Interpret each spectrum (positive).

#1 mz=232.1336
82.066/100 <C5H8N+ loss of C9H10O2>
150.092/19 <C9H12NO+ loss of C5H6O>
232.133/18 <C14H18NO2+ (precursor)>
105.070/17 <C8H9+ loss of C6H9NO2>
116.058/14
186.100/12
133.065/11 <C9H9O+ loss of C5H9NO>
83.050/9 <C5H7O+ loss of C9H11NO>
115.055/8 <C9H7+ loss of C5H11NO2>
214.123/7 <C14H16NO+ loss of H2O>
156.089/6
154.073/6
100.076/5 <C5H10NO+ loss of C9H8O>
182.068/5
214.094/3
200.079/3
Best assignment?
C14H18NO2+; most likely C14H17NO2 as [M+H]+. No structure assigned. (p = 0.89). Observed at 13.6 min.

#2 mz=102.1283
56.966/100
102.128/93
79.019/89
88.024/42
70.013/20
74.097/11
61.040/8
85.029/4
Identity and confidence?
Ion formula probably C6H16N+. This spectrum alone may not be enough to confirm it. Much of the strong signal is not assigned to this ion. Observed at 13.7 min.

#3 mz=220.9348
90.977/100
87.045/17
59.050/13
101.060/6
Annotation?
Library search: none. No formula scored well. Observed at 14.0 min.

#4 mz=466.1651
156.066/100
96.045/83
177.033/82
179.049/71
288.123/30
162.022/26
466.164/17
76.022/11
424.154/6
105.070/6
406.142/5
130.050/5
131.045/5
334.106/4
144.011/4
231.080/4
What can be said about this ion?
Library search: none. Ranked ion formulas (unconfirmed): C21H28N3O7S+ 0.66. If right, neutral C21H27N3O7S, [M+H]+. Assuming C21H28N3O7S+: assigned ions: 424.154 C19H26N3O6S+, 406.142 C19H24N3O5S+, 162.022 C5H8NO3S+, 156.066 C7H10NO3+, 131.045 C4H7N2O3+, 130.050 C5H8NO3+, 105.070 C8H9+, 96.045 C5H6NO+, 76.022 C2H6NS+. Observed at 14.0 min.

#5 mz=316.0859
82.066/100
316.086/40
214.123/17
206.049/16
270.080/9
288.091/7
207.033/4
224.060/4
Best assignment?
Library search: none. Ranked ion formulas (unconfirmed): C13H18NO6S+ 0.25. Low-mass fragments fit 82.066 C5H8N+. Observed at 14.1 min.

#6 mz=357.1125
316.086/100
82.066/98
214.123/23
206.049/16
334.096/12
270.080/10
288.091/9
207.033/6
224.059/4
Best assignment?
Reads as calcium adduct ion (CaC17H21N2O4+). (p = 0.53). Observed at 14.1 min.

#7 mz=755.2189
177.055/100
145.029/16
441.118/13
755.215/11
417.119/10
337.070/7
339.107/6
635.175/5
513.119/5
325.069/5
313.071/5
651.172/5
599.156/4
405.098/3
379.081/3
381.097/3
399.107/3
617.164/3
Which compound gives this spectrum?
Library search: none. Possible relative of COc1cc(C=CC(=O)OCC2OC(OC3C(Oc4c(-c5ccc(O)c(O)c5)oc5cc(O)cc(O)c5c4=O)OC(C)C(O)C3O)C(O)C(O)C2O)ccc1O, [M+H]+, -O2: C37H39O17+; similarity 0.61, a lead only. No formula scored well. Observed at 14.1 min.

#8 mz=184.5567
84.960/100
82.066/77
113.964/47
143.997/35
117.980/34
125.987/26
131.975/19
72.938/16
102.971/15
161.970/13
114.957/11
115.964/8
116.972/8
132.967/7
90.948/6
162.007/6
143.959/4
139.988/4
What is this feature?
Likely inorganic or metal-containing ion. (p = 0.80). Observed at 14.1 min.

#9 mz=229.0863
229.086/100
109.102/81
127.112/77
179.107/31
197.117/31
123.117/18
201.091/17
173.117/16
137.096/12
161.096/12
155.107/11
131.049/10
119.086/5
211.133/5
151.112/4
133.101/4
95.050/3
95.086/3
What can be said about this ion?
Ion formula probably C14H13O3+. Observed at 14.2 min.

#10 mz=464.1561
199.076/100 <C13H11O2+>
127.039/15 <C6H7O3+>
85.029/12 <C4H5O2+>
105.034/9 <C7H5O+>
145.050/8 <C6H9O4+>
105.019/5 <C3H5O4+>
109.029/5 <C6H5O2+>
159.029/5 <C6H7O5+>
231.051/5 <C9H11O7+>
97.029/5 <C5H5O2+>
What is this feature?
Ion formula probably C22H26NO10+. (p = 0.84). Observed at 14.4 min.

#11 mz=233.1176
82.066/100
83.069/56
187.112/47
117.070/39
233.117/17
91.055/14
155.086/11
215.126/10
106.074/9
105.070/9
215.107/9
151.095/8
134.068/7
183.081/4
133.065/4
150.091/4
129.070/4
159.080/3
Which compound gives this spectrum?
Ion formula C14H17O3+; adduct and structure open. Observed at 14.5 min.

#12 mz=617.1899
617.189/100 <C26H34N4NaO10S+ (precursor)>
488.146/45 <C21H27N3NaO7S+ loss of C5H7NO3>
356.089/30
199.015/10
485.132/9
253.061/6
278.076/6
296.064/6 <C13H11N3NaO4+>
310.047/5
330.073/5
328.058/4
221.053/4 <C8H10N2NaO4+>
344.094/4 <C16H19NNaO4S+>
279.059/4
201.030/3
310.108/3
338.078/3
312.062/3 <C15H10N3O5+>
Which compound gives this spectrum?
C26H34N4NaO10S+; most likely C26H34N4O10S as [M+Na]+. No structure assigned. Class: Carboxylic acids and derivatives. This ion alone may not settle the call. (p = 0.72). Observed at 14.7 min.

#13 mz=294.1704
249.112/100 <C14H17O4+ loss of C2H7N>
157.050/77 <C7H9O4+ loss of C9H15N>
203.091/22
185.096/16 <C13H13O+ loss of C3H11NO3>
231.102/15 <C14H15O3+ loss of C2H9NO>
253.084/14
105.070/12 <C8H9+ loss of C8H15NO4>
213.091/11 <C14H13O2+ loss of C2H11NO2>
115.039/9 <C5H7O3+ loss of C11H17NO>
101.060/9 <C5H9O2+ loss of C11H15NO2>
91.055/9 <C7H7+>
277.105/8
115.054/6 <C9H7+ loss of C7H17NO4>
161.060/5 <C10H9O2+ loss of C6H15NO2>
181.065/5 <C13H9O+ loss of C3H15NO3>
133.065/5 <C9H9O+ loss of C7H15NO3>
199.075/4 <C13H11O2+ loss of C3H13NO2>
153.070/4
Which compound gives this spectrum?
Ion formula probably C16H24NO4+. (p = 0.70). Observed at 15.0 min.

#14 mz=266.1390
249.112/100 <C14H17O4+ loss of NH3>
185.096/29 <C13H13O+ loss of CH7NO3>
231.102/24 <C14H15O3+ loss of H2O + NH3>
105.070/24 <C8H9+ loss of C6H11NO4>
213.091/18 <C14H13O2+ loss of 2 H2O + NH3>
115.039/13 <C5H7O3+ loss of C9H13NO>
91.055/12 <C7H7+ loss of C7H13NO4>
115.054/11 <C9H7+ loss of C5H13NO4>
181.065/9 <C13H9O+ loss of CH11NO3>
117.070/7 <C9H9+ loss of C5H11NO4>
153.070/6 <C12H9+ loss of C2H11NO4>
199.076/5 <C13H11O2+ loss of CH9NO2>
155.086/5 <C12H11+ loss of C2H9NO4>
133.065/5 <C9H9O+ loss of C5H11NO3>
129.070/4 <C10H9+ loss of C4H11NO4>
Best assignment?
Tentatively COC1=CC(=O)OC(CCc2ccccc2)C1O or a related isomer (C14H16O4, [M+NH4]+). (p = 0.53). Observed at 15.0 min.
Chance of each structure for C14H16O4 [M+NH4]+: COC1=CC(=O)OC(CCc2ccccc2)C1O: 35%; methyl 5-oxo-2-(2-phenylethyl)oxolane-3-carboxylate, COC(=O)C1CC(=O)OC1CCc1ccccc1: 5%; 2-(1-hydroxy-3-phenylpropyl)-3-methoxy-2H-furan-5-one, COC1=CC(=O)OC1C(O)CCc1ccccc1: 5%; 4-methoxy-6-(2-phenylethyl)oxane-2,3-dione, COC1CC(CCc2ccccc2)OC(=O)C1=O: 4%; none of these: 51%

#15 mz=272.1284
80.050/100 <C5H6N+ loss of C11H12O3>
140.071/73 <C7H10NO2+ loss of C9H8O>
158.962/20
105.070/10 <C8H9+ loss of C8H9NO3>
128.951/9
176.972/8
248.900/3
Annotation?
Ion formula probably C16H18NO3+. (p = 0.81). Observed at 15.2 min.

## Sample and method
Organism or sample type: Piper methysticum
Acquired on: Q Exactive
This injection: material: leaf; strain: Issa
Title: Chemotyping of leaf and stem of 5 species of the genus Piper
Tags: piper
